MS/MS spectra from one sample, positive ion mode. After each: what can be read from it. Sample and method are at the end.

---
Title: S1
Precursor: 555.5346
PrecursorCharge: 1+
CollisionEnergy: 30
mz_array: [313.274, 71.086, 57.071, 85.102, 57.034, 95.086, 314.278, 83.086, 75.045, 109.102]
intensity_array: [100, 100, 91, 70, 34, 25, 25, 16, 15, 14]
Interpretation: The ion is C35H71O4+. Estimated probability 1.00. It comes off at 651 s.
Fragment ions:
57.034 C3H5O+
57.071 C4H9+
71.086 C5H11+
75.045 C3H7O2+
83.086 C6H11+
85.102 C6H13+
95.086 C7H11+
109.102 C8H13+

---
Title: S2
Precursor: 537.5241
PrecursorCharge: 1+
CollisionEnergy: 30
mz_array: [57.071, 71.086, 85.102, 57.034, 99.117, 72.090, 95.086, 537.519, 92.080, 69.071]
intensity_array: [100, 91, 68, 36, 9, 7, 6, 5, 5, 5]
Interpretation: Tentative composition C35H69O3+. Estimated probability 0.60. It comes off at 651 s.
Fragment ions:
57.034 C3H5O+
57.071 C4H9+
69.071 C5H9+
71.086 C5H11+
85.102 C6H13+
95.086 C7H11+
99.117 C7H15+

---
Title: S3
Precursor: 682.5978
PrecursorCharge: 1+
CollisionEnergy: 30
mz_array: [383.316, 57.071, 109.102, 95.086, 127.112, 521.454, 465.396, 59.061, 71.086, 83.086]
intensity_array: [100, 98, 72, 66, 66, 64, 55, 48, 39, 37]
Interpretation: The ion is C41H80NO6+. Estimated probability 1.00. It comes off at 658 s.
Fragment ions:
57.071 C4H9+
71.086 C5H11+
83.086 C6H11+
95.086 C7H11+
109.102 C8H13+
127.112 C8H15O+
465.396 C29H53O4+

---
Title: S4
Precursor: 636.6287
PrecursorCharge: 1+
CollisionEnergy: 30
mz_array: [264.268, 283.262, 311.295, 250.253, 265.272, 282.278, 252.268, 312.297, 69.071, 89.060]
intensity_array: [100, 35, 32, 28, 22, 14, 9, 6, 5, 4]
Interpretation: The ion is C41H82NO3+. This scan alone may not settle the call. It comes off at 658 s.

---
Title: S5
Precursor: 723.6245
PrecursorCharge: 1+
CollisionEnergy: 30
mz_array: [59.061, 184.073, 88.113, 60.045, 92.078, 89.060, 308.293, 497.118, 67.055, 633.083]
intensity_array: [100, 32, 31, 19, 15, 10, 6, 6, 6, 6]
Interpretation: Low-mass fragments fit 89.060 C4H9O2+, 88.113 C5H14N+, 67.055 C5H7+, 60.045 C2H6NO+. It comes off at 660 s.

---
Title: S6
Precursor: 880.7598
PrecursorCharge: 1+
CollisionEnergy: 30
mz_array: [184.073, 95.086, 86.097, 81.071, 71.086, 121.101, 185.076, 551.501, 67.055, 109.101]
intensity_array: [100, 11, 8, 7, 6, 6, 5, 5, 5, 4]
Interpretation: Low-mass fragments fit 121.101 C9H13+, 95.086 C7H11+, 86.097 C5H12N+, 81.071 C6H9+, 71.086 C5H11+. It comes off at 662 s.

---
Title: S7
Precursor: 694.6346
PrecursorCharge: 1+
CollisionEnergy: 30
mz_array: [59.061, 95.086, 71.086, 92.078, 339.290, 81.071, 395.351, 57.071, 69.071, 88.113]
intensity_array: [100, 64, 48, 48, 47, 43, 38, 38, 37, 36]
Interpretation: The ion is C43H84NO5+. Estimated probability 0.99. It comes off at 665 s.
Fragment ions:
57.071 C4H9+
69.071 C5H9+
71.086 C5H11+
81.071 C6H9+
95.086 C7H11+
339.290 C21H39O3+

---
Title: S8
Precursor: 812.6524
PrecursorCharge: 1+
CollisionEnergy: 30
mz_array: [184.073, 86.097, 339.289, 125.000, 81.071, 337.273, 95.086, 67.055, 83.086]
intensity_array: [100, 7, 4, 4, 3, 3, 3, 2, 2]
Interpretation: Tentative composition C47H91NO7P+. This ion alone may not settle the call. Estimated probability 0.85. It comes off at 667 s.
Fragment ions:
86.097 C5H12N+
184.073 C5H15NO4P+

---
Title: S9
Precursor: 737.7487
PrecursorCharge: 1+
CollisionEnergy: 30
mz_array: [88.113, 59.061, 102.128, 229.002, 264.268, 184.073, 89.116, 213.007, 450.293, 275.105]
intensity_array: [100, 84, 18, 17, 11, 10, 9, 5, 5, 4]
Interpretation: Low-mass fragments fit 102.128 C6H16N+, 88.113 C5H14N+. It comes off at 667 s.

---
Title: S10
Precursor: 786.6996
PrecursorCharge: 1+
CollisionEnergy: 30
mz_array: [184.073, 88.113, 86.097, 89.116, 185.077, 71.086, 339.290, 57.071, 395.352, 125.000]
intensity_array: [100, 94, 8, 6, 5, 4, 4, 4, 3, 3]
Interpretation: Low-mass fragments fit 88.113 C5H14N+, 86.097 C5H12N+. The spectrum may be mixed. It comes off at 669 s.

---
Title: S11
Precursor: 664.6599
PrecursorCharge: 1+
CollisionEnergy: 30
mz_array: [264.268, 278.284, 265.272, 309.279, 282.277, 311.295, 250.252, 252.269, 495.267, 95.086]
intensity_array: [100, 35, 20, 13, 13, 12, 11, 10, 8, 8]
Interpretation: The ion is C43H86NO3+. It comes off at 672 s.

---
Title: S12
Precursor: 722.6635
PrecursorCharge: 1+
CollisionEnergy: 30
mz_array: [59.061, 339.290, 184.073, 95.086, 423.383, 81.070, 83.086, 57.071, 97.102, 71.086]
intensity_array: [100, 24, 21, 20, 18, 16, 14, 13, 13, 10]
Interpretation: The ion is C45H88NO5+. Estimated probability 0.99. It comes off at 675 s.
Fragment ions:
57.071 C4H9+
71.086 C5H11+
81.070 C6H9+
83.086 C6H11+
95.086 C7H11+
97.102 C7H13+
184.073 C9H12O4+•
339.290 C21H39O3+

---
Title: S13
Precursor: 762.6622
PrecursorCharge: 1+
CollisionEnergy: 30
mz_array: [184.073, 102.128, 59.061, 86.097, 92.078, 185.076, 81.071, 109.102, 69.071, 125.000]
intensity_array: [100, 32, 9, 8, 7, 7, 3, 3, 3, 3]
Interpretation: Low-mass fragments fit 102.128 C6H16N+, 86.097 C5H12N+. It comes off at 676 s.

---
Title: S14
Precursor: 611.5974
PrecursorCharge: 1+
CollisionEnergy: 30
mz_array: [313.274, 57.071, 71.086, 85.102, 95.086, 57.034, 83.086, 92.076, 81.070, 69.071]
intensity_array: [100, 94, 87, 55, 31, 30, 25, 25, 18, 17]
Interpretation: The ion is C39H79O4+. Estimated probability 1.00. It comes off at 677 s.
Fragment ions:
57.034 C3H5O+
57.071 C4H9+
69.071 C5H9+
71.086 C5H11+
81.070 C6H9+
83.086 C6H11+
85.102 C6H13+
95.086 C7H11+

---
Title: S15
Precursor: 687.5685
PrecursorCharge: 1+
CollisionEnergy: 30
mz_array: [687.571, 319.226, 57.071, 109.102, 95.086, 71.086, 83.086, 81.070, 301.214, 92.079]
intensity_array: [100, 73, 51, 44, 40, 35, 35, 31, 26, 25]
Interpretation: Tentative composition C45H76NaO3+. This spectrum alone may not be enough to confirm it. Estimated probability 0.66. It comes off at 679 s.
Fragment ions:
57.071 C4H9+
71.086 C5H11+
81.070 C6H9+
83.086 C6H11+
95.086 C7H11+
109.102 C8H13+
319.226 C18H32NaO3+
687.571 C45H76NaO3+ (precursor)

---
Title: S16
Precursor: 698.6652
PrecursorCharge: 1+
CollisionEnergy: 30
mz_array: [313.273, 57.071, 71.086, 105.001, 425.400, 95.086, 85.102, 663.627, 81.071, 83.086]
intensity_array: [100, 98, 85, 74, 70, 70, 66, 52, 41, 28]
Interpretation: The ion is C43H88NO5+. Likely class: Glycerolipids. Estimated probability 1.00. It comes off at 684 s.
Fragment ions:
57.071 C4H9+
71.086 C5H11+
81.071 C6H9+
83.086 C6H11+
85.102 C6H13+
95.086 C7H11+
425.400 C27H53O3+

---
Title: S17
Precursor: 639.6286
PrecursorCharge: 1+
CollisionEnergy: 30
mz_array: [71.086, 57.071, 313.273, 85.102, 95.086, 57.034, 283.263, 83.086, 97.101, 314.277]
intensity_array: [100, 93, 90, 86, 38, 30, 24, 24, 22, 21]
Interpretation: Tentative composition C41H83O4+. Estimated probability 0.75. It comes off at 687 s.
Fragment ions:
57.034 C3H5O+
57.071 C4H9+
71.086 C5H11+
83.086 C6H11+
85.102 C6H13+
95.086 C7H11+
97.101 C7H13+

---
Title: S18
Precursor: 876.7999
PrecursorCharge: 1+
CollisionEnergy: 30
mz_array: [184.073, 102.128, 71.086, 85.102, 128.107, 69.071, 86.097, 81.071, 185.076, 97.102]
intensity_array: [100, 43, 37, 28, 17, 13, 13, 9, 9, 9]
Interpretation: Low-mass fragments fit 128.107 C7H14NO+, 102.128 C6H16N+, 86.097 C5H12N+, 85.102 C6H13+, 81.071 C6H9+, 71.086 C5H11+, 69.071 C5H9+. It comes off at 690 s.

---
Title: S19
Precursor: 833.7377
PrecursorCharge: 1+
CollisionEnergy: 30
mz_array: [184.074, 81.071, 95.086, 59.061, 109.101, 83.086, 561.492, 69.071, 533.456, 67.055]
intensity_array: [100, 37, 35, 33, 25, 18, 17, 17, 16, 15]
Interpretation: Low-mass fragments fit 109.101 C8H13+, 95.086 C7H11+, 83.086 C6H11+, 81.071 C6H9+, 69.071 C5H9+. It comes off at 693 s.

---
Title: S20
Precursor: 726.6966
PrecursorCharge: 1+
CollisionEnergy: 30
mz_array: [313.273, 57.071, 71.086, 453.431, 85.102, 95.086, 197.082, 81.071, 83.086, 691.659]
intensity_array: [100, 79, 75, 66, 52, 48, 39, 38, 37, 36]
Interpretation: The ion is C45H92NO5+. Estimated probability 1.00. It comes off at 695 s.
Fragment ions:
57.071 C4H9+
71.086 C5H11+
81.071 C6H9+
83.086 C6H11+
85.102 C6H13+
95.086 C7H11+
453.431 C29H57O3+

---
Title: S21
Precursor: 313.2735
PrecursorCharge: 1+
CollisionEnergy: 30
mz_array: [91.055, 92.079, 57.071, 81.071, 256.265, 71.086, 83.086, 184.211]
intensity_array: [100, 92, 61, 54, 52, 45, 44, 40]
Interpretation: Tentative composition C19H37O3+. May be an in-source fragment. Estimated probability 0.84. It comes off at 696 s.
Fragment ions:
57.071 C4H9+
71.086 C5H11+
81.071 C6H9+
83.086 C6H11+
91.055 C7H7+

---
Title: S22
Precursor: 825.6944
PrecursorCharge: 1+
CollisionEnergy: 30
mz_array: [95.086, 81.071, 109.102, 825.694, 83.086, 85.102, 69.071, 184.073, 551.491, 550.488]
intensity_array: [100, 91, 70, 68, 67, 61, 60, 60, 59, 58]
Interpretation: Low-mass fragments fit 109.102 C8H13+, 95.086 C7H11+, 85.102 C6H13+, 83.086 C6H11+, 81.071 C6H9+, 69.071 C5H9+. It comes off at 698 s.

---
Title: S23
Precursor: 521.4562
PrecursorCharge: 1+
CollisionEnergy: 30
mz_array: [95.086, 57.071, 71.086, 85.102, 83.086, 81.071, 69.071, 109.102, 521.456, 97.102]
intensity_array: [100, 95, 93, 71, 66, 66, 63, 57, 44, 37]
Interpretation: Likely formula C33H62O5 ([M+H-H2O]+, ion C33H61O4+). Estimated probability 0.90. It comes off at 698 s.
Fragment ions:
57.071 C4H9+
69.071 C5H9+
71.086 C5H11+
81.071 C6H9+
83.086 C6H11+
85.102 C6H13+
95.086 C7H11+
97.102 C7H13+
109.102 C8H13+
521.456 C33H61O4+ (precursor)

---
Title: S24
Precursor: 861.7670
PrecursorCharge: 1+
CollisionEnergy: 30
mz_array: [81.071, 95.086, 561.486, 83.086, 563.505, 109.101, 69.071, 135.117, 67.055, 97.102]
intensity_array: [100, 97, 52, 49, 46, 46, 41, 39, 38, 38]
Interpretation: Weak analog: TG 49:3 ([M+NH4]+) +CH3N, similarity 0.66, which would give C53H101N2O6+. Low-mass fragments fit 109.101 C8H13+, 97.102 C7H13+, 95.086 C7H11+, 83.086 C6H11+, 81.071 C6H9+, 69.071 C5H9+, 67.055 C5H7+. It comes off at 699 s.

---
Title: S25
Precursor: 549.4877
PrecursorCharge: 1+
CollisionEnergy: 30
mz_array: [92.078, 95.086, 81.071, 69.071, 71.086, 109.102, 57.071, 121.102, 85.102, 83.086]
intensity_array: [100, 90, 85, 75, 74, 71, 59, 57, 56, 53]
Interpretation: Tentative composition C35H65O4+. Estimated probability 0.79. It comes off at 700 s.
Fragment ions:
57.071 C4H9+
69.071 C5H9+
71.086 C5H11+
81.071 C6H9+
83.086 C6H11+
85.102 C6H13+
95.086 C7H11+
109.102 C8H13+
121.102 C9H13+

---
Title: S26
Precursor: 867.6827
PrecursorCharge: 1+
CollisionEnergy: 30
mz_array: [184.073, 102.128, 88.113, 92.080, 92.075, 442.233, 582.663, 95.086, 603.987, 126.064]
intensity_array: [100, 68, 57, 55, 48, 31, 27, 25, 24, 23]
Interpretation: Low-mass fragments fit 102.128 C6H16N+, 95.086 C7H11+, 88.113 C5H14N+. It comes off at 700 s.

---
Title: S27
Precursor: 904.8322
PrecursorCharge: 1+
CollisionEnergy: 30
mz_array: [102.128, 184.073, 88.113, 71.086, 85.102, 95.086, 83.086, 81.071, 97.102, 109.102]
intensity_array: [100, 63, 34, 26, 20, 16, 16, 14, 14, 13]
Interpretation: Low-mass fragments fit 109.102 C8H13+, 102.128 C6H16N+, 95.086 C7H11+, 88.113 C5H14N+, 85.102 C6H13+, 83.086 C6H11+, 81.071 C6H9+. It comes off at 700 s.

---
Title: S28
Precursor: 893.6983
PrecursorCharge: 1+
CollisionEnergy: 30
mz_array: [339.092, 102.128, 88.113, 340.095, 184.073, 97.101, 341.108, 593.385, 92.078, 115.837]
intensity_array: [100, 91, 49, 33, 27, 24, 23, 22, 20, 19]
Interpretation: Tentative composition C55H98KO6+. This ion alone may not settle the call. Some main peaks are unassigned, so the spectrum may be mixed. It comes off at 701 s.

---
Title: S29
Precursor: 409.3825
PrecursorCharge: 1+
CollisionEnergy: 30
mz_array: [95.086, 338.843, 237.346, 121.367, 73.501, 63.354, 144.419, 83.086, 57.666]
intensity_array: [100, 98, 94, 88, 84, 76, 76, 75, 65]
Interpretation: Tentative composition C30H49+. Some main peaks are unassigned, so the spectrum may be mixed. It comes off at 703 s.

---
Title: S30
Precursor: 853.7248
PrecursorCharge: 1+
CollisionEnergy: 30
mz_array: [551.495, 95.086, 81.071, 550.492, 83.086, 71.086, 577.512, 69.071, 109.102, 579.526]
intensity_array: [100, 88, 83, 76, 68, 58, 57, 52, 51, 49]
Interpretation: Low-mass fragments fit 109.102 C8H13+, 95.086 C7H11+, 83.086 C6H11+, 81.071 C6H9+, 71.086 C5H11+, 69.071 C5H9+. It comes off at 705 s.

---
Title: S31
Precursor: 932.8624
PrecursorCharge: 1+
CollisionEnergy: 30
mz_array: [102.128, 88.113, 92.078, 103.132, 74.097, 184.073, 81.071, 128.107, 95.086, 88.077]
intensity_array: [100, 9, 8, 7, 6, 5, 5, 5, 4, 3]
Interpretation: Tentative composition C59H114NO6+. Estimated probability 0.80. It comes off at 706 s.
Fragment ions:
81.071 C6H9+

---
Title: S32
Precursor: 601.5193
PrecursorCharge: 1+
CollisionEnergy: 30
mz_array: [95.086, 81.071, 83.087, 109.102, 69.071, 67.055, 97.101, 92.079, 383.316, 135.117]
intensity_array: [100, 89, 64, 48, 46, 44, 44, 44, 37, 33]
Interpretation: Tentative composition C39H69O4+. It comes off at 708 s.
Fragment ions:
67.055 C5H7+
69.071 C5H9+
81.071 C6H9+
83.087 C6H11+
95.086 C7H11+
97.101 C7H13+
109.102 C8H13+
135.117 C10H15+
383.316 C23H43O4+

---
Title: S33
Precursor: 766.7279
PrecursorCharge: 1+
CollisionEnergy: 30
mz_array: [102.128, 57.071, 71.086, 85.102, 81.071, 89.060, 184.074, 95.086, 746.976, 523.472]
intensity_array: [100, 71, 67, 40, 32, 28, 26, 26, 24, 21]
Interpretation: Tentative composition C48H96NO5+. Estimated probability 0.81. It comes off at 708 s.
Fragment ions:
57.071 C4H9+
71.086 C5H11+
81.071 C6H9+
85.102 C6H13+
95.086 C7H11+
184.074 C9H12O4+•

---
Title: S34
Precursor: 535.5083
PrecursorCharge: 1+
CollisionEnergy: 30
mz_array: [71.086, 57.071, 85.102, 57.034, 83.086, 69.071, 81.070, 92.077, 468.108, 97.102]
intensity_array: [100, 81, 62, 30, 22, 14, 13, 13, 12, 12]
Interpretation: Low-mass fragments fit 97.102 C7H13+, 85.102 C6H13+, 83.086 C6H11+, 81.070 C6H9+, 71.086 C5H11+. It comes off at 711 s.

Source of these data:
Organism or sample type: Homo sapiens
Instrument: Thermo Q Exactive Orbitrap
Strain: THP1
Material: cultured cells
Genotype: IFITM3 overexpression
Run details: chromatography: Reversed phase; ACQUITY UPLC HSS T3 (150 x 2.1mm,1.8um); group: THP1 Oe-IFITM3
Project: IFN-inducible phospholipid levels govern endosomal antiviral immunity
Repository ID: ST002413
